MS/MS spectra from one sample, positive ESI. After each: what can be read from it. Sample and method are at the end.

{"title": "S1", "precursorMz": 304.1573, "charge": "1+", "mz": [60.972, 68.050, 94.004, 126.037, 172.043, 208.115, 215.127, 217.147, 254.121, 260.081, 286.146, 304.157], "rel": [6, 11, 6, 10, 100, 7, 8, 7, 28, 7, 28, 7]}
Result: Formula candidates: C14H26NO4S+ (score 0.53, explains 63%). Top candidate: [M+H]+ of C14H25NO4S. If C14H26NO4S+: main product ions: 254.121 C13H20NO2S+, 208.115 C12H18NS+, 172.043 C7H10NO2S+, 126.037 C6H8NS+, 68.050 C4H6N+. Mass differences fit H2O to 286.146. Elutes at 165 s.

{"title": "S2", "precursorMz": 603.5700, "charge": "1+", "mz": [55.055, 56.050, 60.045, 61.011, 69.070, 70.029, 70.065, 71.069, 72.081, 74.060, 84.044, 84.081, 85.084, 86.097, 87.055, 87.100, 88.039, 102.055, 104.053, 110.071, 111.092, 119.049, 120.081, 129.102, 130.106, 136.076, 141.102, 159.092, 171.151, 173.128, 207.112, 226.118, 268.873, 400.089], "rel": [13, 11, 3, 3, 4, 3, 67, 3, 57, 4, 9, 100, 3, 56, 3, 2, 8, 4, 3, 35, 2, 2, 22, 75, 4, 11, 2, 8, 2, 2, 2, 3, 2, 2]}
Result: By mass alone: 159.092 C10H11N2+, 136.076 C8H10NO+, 129.102 C6H13N2O+, 120.081 C8H10N+, 110.071 C5H8N3+, 88.039 C3H6NO2+, 86.097 C5H12N+, 84.081 C5H10N+, 84.044 C4H6NO+, 72.081 C4H10N+, 70.065 C4H8N+, 56.050 C3H6N+. Often a marker: 120.081 (phenylalanine immonium), 110.071 (histidine immonium), 86.097 (leucine or isoleucine immonium); isomers are possible. Elutes at 192 s.

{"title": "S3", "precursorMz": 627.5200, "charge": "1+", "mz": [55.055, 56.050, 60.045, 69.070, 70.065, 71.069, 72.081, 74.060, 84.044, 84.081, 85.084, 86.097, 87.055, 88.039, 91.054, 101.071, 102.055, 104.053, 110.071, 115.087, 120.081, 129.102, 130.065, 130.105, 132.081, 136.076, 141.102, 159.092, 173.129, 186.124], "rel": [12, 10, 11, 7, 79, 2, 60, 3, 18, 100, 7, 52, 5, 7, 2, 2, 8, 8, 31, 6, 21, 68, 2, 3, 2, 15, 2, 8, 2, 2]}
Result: Formula candidates: C38H67N4O3+ (score 0.16, explains 94%). By mass alone: 159.092 C10H11N2+, 136.076 C8H10NO+, 129.102 C6H13N2O+, 120.081 C8H10N+, 115.087 C5H11N2O+, 110.071 C5H8N3+, 102.055 C4H8NO2+, 88.039 C3H6NO2+, 87.055 C3H7N2O+, 86.097 C5H12N+, 84.081 C5H10N+, 84.044 C4H6NO+, 72.081 C4H10N+, 70.065 C4H8N+, 69.070 C5H9+, 60.045 C2H6NO+, 56.050 C3H6N+, 55.055 C4H7+. Often a marker: 120.081 (phenylalanine immonium), 110.071 (histidine immonium), 86.097 (leucine or isoleucine immonium); isomers are possible. Elutes at 193 s.

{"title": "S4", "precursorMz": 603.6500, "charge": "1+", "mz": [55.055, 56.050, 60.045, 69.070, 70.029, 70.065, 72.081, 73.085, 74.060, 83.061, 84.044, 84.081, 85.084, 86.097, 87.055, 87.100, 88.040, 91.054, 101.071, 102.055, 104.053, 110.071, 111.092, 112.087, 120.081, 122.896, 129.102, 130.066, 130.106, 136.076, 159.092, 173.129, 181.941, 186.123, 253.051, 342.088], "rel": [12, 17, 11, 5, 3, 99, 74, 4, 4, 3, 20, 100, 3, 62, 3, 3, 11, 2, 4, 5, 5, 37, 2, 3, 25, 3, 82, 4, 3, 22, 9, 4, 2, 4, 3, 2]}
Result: By mass alone: 159.092 C10H11N2+, 136.076 C8H10NO+, 129.102 C6H13N2O+, 120.081 C8H10N+, 110.071 C5H8N3+, 88.040 C3H6NO2+, 86.097 C5H12N+, 84.081 C5H10N+, 84.044 C4H6NO+, 72.081 C4H10N+, 70.065 C4H8N+, 60.045 C2H6NO+, 56.050 C3H6N+, 55.055 C4H7+. Often a marker: 136.076 (tyrosine immonium), 120.081 (phenylalanine immonium), 110.071 (histidine immonium); isomers are possible. Elutes at 193 s.

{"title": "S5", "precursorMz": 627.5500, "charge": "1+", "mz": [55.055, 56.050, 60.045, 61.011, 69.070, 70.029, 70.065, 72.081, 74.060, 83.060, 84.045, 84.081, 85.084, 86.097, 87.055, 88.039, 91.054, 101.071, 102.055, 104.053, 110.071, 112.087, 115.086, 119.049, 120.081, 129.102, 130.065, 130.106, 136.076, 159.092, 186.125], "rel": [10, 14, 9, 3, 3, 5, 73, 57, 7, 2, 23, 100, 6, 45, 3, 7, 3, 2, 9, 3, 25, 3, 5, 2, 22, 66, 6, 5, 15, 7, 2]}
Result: By mass alone: 159.092 C10H11N2+, 136.076 C8H10NO+, 130.065 C9H8N+, 129.102 C6H13N2O+, 120.081 C8H10N+, 115.086 C5H11N2O+, 110.071 C5H8N3+, 102.055 C4H8NO2+, 88.039 C3H6NO2+, 86.097 C5H12N+, 84.081 C5H10N+, 84.045 C4H6NO+, 74.060 C3H8NO+, 72.081 C4H10N+, 70.065 C4H8N+, 60.045 C2H6NO+, 56.050 C3H6N+, 55.055 C4H7+. Often a marker: 136.076 (tyrosine immonium), 120.081 (phenylalanine immonium), 110.071 (histidine immonium); isomers are possible. Elutes at 193 s.

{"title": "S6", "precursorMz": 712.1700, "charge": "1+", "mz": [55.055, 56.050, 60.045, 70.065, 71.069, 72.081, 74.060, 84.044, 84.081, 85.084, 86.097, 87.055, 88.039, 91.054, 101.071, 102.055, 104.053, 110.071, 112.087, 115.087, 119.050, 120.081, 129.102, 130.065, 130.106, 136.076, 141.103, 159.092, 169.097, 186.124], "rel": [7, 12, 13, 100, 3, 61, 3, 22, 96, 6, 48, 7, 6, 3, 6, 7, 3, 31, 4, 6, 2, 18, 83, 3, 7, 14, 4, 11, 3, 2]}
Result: By mass alone: 159.092 C10H11N2+, 136.076 C8H10NO+, 129.102 C6H13N2O+, 120.081 C8H10N+, 115.087 C5H11N2O+, 110.071 C5H8N3+, 102.055 C4H8NO2+, 101.071 C4H9N2O+, 88.039 C3H6NO2+, 87.055 C3H7N2O+, 86.097 C5H12N+, 84.081 C5H10N+, 84.044 C4H6NO+, 72.081 C4H10N+, 70.065 C4H8N+, 60.045 C2H6NO+, 56.050 C3H6N+, 55.055 C4H7+. Often a marker: 120.081 (phenylalanine immonium), 110.071 (histidine immonium), 86.097 (leucine or isoleucine immonium); isomers are possible. Elutes at 194 s.

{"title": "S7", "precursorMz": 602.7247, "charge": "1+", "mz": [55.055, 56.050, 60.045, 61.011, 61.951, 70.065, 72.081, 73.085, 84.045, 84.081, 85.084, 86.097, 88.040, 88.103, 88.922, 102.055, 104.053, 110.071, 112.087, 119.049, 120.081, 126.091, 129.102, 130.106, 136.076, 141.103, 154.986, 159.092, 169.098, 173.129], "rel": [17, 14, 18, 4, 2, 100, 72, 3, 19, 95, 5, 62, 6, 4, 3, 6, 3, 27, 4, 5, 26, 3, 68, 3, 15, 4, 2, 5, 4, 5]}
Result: By mass alone: 159.092 C10H11N2+, 136.076 C8H10NO+, 129.102 C6H13N2O+, 120.081 C8H10N+, 110.071 C5H8N3+, 102.055 C4H8NO2+, 88.040 C3H6NO2+, 86.097 C5H12N+, 84.081 C5H10N+, 84.045 C4H6NO+, 72.081 C4H10N+, 70.065 C4H8N+, 60.045 C2H6NO+, 56.050 C3H6N+, 55.055 C4H7+. Often a marker: 120.081 (phenylalanine immonium), 110.071 (histidine immonium), 86.097 (leucine or isoleucine immonium); isomers are possible. Elutes at 195 s.

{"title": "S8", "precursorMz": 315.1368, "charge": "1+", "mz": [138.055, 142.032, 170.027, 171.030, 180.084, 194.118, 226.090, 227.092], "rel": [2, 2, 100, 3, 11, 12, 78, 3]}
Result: Formula candidates: C14H23N2O4S+ (score 0.77, explains 78%). Top candidate: [M+H]+ of C14H22N2O4S. If C14H23N2O4S+: assigned ions: 226.090 C11H16NO2S+, 194.118 C11H16NO2+, 180.084 C10H14NS+, 170.027 C7H8NO2S+. Elutes at 196 s.

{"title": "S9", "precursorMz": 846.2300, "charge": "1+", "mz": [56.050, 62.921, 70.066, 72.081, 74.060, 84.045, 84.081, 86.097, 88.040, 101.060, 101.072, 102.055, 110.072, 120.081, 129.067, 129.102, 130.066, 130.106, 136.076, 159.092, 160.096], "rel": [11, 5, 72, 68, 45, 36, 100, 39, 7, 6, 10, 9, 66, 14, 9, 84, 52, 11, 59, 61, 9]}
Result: By mass alone: 159.092 C10H11N2+, 136.076 C8H10NO+, 130.066 C9H8N+, 129.102 C6H13N2O+, 120.081 C8H10N+, 110.072 C5H8N3+, 102.055 C4H8NO2+, 101.060 C5H9O2+, 88.040 C3H6NO2+, 86.097 C5H12N+, 84.081 C5H10N+, 84.045 C4H6NO+, 74.060 C3H8NO+, 72.081 C4H10N+, 70.066 C4H8N+, 56.050 C3H6N+. Often a marker: 159.092 (tryptophan immonium), 136.076 (tyrosine immonium), 130.066 (indole methylene); isomers are possible. Elutes at 197 s.

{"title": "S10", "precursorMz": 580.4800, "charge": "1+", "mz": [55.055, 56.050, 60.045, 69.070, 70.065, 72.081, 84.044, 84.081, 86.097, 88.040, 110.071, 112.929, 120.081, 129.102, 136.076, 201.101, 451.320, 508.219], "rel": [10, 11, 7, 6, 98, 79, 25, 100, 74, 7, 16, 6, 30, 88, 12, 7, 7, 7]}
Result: Formula candidates: C32H62N5O4+ (score 0.13, explains 88%). By mass alone: 136.076 C8H10NO+, 129.102 C6H13N2O+, 120.081 C8H10N+, 110.071 C5H8N3+, 88.040 C3H6NO2+, 86.097 C5H12N+, 84.081 C5H10N+, 84.044 C4H6NO+, 72.081 C4H10N+, 70.065 C4H8N+, 69.070 C5H9+, 56.050 C3H6N+, 55.055 C4H7+. Often a marker: 120.081 (phenylalanine immonium), 110.071 (histidine immonium), 86.097 (leucine or isoleucine immonium); isomers are possible. Elutes at 199 s.

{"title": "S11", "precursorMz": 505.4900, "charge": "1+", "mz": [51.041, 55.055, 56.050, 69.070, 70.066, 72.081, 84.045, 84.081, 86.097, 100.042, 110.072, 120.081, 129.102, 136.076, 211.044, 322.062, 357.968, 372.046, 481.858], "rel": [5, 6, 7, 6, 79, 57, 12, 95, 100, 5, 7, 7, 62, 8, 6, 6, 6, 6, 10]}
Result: By mass alone: 136.076 C8H10NO+, 129.102 C6H13N2O+, 120.081 C8H10N+, 86.097 C5H12N+, 84.081 C5H10N+, 84.045 C4H6NO+, 72.081 C4H10N+, 70.066 C4H8N+, 69.070 C5H9+, 56.050 C3H6N+, 55.055 C4H7+. Often a marker: 86.097 (leucine or isoleucine immonium), 84.081 (lysine or pipecolate immonium), 70.066 (proline immonium); isomers are possible. Elutes at 200 s.

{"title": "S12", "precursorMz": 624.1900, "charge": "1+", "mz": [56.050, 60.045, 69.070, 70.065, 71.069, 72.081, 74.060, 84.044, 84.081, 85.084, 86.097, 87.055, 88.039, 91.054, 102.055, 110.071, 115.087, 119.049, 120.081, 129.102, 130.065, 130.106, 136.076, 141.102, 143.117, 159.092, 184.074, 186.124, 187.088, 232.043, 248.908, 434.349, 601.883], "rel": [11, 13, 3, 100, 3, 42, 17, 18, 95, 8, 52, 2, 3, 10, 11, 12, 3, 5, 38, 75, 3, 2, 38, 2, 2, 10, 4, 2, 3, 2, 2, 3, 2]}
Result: By mass alone: 159.092 C10H11N2+, 136.076 C8H10NO+, 129.102 C6H13N2O+, 120.081 C8H10N+, 110.071 C5H8N3+, 102.055 C4H8NO2+, 91.054 C7H7+, 86.097 C5H12N+, 84.081 C5H10N+, 84.044 C4H6NO+, 74.060 C3H8NO+, 72.081 C4H10N+, 70.065 C4H8N+, 60.045 C2H6NO+, 56.050 C3H6N+. Often a marker: 136.076 (tyrosine immonium), 120.081 (phenylalanine immonium), 84.081 (lysine or pipecolate immonium); isomers are possible. Elutes at 203 s.

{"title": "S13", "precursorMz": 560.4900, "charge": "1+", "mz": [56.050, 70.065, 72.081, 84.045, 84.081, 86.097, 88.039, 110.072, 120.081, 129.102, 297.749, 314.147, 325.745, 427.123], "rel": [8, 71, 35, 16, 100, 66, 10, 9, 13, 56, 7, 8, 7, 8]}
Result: Formula candidates: C32H66NO6+ (score 0.20, explains 68%); C33H62N5O2+ (score 0.10, explains 84%). By mass alone: 129.102 C6H13N2O+, 120.081 C8H10N+, 88.039 C3H6NO2+, 86.097 C5H12N+, 84.081 C5H10N+, 84.045 C4H6NO+, 72.081 C4H10N+, 70.065 C4H8N+, 56.050 C3H6N+. Often a marker: 86.097 (leucine or isoleucine immonium), 84.081 (lysine or pipecolate immonium), 84.045 (glutamate or glutamine fragment); isomers are possible. Elutes at 203 s.

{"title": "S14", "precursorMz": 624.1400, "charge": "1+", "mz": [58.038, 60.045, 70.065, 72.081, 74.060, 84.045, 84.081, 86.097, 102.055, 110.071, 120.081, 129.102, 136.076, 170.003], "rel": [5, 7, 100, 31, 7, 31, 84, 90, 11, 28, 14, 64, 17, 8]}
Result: By mass alone: 136.076 C8H10NO+, 120.081 C8H10N+, 110.071 C5H8N3+, 102.055 C4H8NO2+, 86.097 C5H12N+, 84.081 C5H10N+, 84.045 C4H6NO+, 74.060 C3H8NO+, 72.081 C4H10N+, 70.065 C4H8N+. Often a marker: 136.076 (tyrosine immonium), 110.071 (histidine immonium), 86.097 (leucine or isoleucine immonium); isomers are possible. Elutes at 210 s.

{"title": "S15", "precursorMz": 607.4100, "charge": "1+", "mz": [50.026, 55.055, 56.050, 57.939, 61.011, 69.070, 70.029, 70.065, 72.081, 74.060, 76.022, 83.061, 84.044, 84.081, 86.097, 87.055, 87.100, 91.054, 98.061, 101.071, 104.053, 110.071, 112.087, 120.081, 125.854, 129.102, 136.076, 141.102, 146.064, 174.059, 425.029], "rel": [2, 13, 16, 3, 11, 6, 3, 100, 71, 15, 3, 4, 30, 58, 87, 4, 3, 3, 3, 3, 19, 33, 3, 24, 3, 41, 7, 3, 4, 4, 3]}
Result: Best ion formula, uncertain: C27H60NO13+. What was isolated is the M+1 isotope of that ion. Elutes at 211 s.

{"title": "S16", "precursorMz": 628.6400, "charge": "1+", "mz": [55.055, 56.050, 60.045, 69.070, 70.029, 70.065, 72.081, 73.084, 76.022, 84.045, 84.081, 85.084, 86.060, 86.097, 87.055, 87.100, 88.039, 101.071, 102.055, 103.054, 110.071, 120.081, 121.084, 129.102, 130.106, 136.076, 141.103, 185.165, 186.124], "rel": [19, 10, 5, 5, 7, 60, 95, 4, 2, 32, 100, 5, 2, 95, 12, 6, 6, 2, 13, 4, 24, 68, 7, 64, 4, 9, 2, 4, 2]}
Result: Formula candidates: C43H82NO+ (score 0.52, explains 70%). If C43H82NO+: main product ions: 136.076 C8H10NO+, 120.081 C8H10N+, 86.097 C5H12N+, 84.081 C5H10N+, 84.045 C4H6NO+, 72.081 C4H10N+, 70.065 C4H8N+, 70.029 C3H4NO+, 69.070 C5H9+, 60.045 C2H6NO+, 56.050 C3H6N+, 55.055 C4H7+. Elutes at 212 s.

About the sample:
Sample origin: Mus musculus
Mass spectrometer: Q Exactive
Preparation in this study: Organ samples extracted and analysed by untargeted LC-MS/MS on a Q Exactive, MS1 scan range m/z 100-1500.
Sex: female
Material: thymus
Project: ABX 3D Mouse Plates 22-28
